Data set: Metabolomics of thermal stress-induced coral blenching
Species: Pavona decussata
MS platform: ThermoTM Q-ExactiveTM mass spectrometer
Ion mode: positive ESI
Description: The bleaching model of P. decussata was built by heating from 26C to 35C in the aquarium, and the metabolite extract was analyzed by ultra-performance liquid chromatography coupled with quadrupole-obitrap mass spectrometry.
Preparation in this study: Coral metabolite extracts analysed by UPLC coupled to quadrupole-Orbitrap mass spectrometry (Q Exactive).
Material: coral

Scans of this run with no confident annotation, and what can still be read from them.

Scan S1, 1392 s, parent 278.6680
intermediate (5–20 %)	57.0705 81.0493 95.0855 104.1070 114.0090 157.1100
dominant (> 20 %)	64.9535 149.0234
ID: Low-mass fragments fit 57.0705 C4H9+.

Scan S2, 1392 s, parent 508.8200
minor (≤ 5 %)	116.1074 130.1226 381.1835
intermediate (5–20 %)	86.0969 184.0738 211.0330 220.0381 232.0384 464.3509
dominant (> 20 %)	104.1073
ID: Low-mass fragments fit 104.1073 C5H14NO+, 86.0969 C5H12N+. Often a marker: 104.1073 (choline); isomers are possible.

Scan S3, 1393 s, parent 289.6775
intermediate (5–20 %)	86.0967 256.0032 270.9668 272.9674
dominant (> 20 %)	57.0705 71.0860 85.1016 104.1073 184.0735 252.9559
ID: Low-mass fragments fit 86.0967 C5H12N+, 85.1016 C6H13+, 71.0860 C5H11+, 57.0705 C4H9+.

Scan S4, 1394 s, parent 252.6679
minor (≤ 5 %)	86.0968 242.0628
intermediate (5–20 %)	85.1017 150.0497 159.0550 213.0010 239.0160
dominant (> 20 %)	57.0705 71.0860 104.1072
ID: Unknown.

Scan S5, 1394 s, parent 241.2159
dominant (> 20 %)	69.0704 [C5H9+] 81.0704 [C6H9+] 83.0859 [C6H11+] 95.0859 [C7H11+] 97.1015 [C7H13+] 109.1014 [C8H13+] 121.1012 [C9H13+] 135.1167 191.1795 [C14H23+ loss of CH6O2] 209.1900 [C14H25O+ loss of CH4O]
ID: C15H29O2+; most likely C15H28O2 as [M+H]+. No structure assigned.

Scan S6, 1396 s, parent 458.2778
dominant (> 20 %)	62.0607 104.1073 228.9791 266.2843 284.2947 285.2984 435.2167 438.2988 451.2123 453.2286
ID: Low-mass fragments fit 104.1073 C5H14NO+, 62.0607 C2H8NO+. Often a marker: 104.1073 (choline); isomers are possible.

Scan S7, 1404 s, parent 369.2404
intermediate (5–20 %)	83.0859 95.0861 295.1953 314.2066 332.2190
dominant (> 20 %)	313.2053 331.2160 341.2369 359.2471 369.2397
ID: Composition C22H34NaO3+; not identified further. This ion alone may not settle the call. Some main peaks are unassigned, so the spectrum may be mixed.

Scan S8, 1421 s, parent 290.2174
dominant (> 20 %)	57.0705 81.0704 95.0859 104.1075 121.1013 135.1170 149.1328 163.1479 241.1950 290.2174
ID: Low-mass fragments fit 81.0704 C6H9+, 57.0705 C4H9+.
